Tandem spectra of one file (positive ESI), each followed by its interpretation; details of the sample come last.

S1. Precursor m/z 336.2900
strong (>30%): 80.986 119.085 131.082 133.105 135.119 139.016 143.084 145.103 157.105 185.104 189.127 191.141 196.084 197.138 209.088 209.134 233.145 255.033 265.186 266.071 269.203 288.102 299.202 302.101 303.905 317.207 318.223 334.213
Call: Best ion formula, uncertain: C21H38NO2+. It comes off at 4.0 min.

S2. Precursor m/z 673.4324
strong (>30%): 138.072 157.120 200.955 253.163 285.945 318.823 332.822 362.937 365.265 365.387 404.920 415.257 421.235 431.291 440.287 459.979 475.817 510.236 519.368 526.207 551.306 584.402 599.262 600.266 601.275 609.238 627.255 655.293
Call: Best ion formula, uncertain: C34H66KO10+. This ion alone may not settle the call. It comes off at 10.0 min.

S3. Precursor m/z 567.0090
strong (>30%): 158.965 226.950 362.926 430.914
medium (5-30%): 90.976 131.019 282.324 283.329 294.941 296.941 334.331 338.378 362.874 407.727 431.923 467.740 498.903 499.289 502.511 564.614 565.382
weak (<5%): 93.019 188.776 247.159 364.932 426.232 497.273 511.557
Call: Likely inorganic or metal-containing ion. This scan alone may not settle the call. It comes off at 11.4 min.

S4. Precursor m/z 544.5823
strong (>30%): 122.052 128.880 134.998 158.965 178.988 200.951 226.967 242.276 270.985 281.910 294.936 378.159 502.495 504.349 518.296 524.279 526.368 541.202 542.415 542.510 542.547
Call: Best ion formula, uncertain: C36H75NNa+. This ion alone may not settle the call. It comes off at 11.7 min.

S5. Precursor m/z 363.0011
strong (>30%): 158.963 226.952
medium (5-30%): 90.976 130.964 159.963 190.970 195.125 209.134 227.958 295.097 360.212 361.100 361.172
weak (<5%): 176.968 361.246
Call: Likely inorganic or metal-containing ion. It comes off at 11.9 min.

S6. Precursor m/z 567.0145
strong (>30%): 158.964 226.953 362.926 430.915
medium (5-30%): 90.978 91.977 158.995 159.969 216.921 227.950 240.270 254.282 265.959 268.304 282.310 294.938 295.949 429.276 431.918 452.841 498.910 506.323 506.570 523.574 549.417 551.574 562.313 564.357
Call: Likely inorganic or metal-containing ion. This scan alone may not settle the call. It comes off at 12.5 min.

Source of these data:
Sample origin: Cyanobacteria
Mass spectrometer: maXis
Preparation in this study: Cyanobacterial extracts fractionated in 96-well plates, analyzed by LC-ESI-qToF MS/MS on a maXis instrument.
Method: LC-ESI-qToF MS/MS, maXis
Data set: Cyanobacteria
